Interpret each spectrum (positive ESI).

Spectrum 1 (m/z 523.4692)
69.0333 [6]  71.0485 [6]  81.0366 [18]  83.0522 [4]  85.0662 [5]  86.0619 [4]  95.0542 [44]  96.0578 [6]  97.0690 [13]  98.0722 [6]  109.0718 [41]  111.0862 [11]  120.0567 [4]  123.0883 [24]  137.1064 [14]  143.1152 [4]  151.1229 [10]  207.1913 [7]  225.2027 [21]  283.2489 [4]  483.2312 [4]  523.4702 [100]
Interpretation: By mass alone: 151.1229 C9H15N2+, 69.0333 C4H5O+. Retention 422 s.

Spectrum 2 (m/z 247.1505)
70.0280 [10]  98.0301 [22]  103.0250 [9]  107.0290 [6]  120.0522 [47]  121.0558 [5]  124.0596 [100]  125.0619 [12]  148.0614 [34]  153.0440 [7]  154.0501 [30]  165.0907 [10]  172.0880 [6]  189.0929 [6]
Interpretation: Unknown. Retention 424 s.

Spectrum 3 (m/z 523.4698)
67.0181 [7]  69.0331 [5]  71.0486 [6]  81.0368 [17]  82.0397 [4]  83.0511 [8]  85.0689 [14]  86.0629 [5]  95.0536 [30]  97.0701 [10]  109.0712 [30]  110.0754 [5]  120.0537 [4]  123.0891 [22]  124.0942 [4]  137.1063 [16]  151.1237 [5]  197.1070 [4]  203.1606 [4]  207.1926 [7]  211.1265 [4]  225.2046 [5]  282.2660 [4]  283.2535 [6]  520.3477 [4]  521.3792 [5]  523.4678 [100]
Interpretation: By mass alone: 69.0331 C4H5O+, 67.0181 C4H3O+. Retention 424 s.

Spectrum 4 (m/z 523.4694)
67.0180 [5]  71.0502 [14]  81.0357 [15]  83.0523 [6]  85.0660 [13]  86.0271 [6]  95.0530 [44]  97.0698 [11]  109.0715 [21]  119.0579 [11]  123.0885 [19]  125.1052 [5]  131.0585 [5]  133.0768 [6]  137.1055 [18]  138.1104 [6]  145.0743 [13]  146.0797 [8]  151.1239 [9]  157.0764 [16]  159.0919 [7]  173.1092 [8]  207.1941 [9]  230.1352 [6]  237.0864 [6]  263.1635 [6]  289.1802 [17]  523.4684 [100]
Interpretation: By mass alone: 159.0919 C10H11N2+, 157.0764 C10H9N2+, 67.0180 C4H3O+. Retention 431 s.

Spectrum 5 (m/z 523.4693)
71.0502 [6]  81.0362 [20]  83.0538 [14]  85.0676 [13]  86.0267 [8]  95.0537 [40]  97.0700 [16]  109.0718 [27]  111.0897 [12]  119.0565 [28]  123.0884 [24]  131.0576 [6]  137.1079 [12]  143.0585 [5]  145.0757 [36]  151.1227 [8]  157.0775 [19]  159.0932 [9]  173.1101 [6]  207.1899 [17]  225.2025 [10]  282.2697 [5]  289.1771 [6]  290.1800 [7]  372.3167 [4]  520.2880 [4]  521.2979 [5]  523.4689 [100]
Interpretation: By mass alone: 151.1227 C9H15N2+, 145.0757 C9H9N2+. Retention 432 s.

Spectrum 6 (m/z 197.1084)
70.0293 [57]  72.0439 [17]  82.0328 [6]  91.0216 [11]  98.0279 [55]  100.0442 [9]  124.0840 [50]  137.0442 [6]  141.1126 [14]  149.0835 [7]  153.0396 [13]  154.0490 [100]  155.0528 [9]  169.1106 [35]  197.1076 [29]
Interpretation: Unknown. Retention 433 s.

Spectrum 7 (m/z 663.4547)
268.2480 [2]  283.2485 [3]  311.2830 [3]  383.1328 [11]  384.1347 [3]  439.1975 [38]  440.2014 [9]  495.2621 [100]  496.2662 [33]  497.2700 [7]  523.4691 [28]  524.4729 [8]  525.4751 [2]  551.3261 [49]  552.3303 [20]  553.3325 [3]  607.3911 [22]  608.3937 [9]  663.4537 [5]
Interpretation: The ion is C42H64O4P+. This scan alone may not settle the call. Retention 434 s.

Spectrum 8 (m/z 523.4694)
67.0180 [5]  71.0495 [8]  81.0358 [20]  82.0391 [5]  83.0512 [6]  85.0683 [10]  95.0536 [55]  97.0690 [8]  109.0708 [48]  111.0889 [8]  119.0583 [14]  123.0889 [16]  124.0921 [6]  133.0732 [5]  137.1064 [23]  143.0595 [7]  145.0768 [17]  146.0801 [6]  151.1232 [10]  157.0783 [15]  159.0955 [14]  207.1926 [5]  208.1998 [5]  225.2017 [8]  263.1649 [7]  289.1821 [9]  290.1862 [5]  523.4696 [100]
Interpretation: By mass alone: 151.1232 C9H15N2+, 71.0495 C4H7O+, 67.0180 C4H3O+. Retention 434 s.

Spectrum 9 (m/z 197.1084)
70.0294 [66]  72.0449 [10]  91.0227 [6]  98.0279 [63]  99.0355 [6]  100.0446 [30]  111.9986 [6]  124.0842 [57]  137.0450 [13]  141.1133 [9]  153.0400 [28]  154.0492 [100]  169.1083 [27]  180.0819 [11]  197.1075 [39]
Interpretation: Mass differences fit NH3 to 180.0819. Retention 434 s.

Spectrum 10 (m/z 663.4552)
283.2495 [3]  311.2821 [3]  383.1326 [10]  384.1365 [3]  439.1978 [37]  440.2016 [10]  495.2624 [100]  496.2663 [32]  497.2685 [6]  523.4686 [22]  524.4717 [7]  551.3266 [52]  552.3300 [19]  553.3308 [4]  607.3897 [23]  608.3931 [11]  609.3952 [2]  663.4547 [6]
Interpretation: The ion is C42H64O4P+. This scan alone may not settle the call. Retention 436 s.

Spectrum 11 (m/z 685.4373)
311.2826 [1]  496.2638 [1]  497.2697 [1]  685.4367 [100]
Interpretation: The ion is C42H63NaO4P+. This ion alone may not settle the call. Retention 437 s.

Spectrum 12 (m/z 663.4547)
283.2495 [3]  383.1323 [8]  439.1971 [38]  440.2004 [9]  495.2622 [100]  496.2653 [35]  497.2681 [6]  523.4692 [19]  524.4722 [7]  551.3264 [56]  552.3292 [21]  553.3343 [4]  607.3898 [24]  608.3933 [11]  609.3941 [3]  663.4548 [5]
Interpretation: The ion is C42H64O4P+. This scan alone may not settle the call. Retention 437 s.

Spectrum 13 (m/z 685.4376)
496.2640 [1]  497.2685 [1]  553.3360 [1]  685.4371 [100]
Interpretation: The ion is C42H63NaO4P+. This ion alone may not settle the call. Retention 439 s.

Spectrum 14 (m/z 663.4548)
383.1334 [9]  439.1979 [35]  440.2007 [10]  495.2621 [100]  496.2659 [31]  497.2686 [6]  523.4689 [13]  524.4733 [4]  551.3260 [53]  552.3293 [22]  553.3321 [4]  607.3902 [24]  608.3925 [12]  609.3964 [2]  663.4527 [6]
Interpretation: The ion is C42H64O4P+. This scan alone may not settle the call. Retention 439 s.

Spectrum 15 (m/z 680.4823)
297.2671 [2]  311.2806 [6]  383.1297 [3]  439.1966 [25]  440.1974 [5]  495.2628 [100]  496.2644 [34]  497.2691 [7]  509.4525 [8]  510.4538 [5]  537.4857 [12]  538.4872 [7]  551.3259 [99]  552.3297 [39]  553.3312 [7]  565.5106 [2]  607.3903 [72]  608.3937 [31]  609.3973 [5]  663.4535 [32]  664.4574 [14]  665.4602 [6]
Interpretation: Best ion formula, uncertain: C42H67NO4P+. Retention 440 s.

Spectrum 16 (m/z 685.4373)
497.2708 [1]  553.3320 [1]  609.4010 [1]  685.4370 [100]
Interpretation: Best ion formula, uncertain: C42H63NaO4P+. This ion alone may not settle the call. Retention 440 s.

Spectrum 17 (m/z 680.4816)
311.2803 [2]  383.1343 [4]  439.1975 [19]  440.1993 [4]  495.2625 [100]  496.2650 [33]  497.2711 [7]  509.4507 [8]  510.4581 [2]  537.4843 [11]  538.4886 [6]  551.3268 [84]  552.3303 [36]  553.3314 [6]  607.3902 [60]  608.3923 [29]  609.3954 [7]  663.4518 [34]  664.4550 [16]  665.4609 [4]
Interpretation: Best ion formula, uncertain: C42H67NO4P+. Retention 441 s.

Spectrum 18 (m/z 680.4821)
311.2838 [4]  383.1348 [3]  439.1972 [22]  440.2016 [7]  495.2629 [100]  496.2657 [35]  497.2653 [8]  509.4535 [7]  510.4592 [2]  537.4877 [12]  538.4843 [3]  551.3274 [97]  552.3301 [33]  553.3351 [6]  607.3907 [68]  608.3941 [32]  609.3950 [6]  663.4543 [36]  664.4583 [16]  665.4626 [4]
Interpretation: Best ion formula, uncertain: C42H67NO4P+. Retention 442 s.

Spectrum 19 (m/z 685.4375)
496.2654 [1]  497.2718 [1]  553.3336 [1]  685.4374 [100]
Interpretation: The ion is C42H63NaO4P+. This ion alone may not settle the call. Retention 444 s.

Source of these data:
Source given for the study: Skin microbe isolates
Instrument: impact HD
Study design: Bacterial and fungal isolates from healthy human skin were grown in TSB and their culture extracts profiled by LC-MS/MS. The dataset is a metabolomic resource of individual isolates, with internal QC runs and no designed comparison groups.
Setting: human skin isolate
Material: culture extract of skin isolate
Medium: TSB
Extract: SPE HLB, 100% MeOH elution
Data set: Human Skin Microbiome Isolates
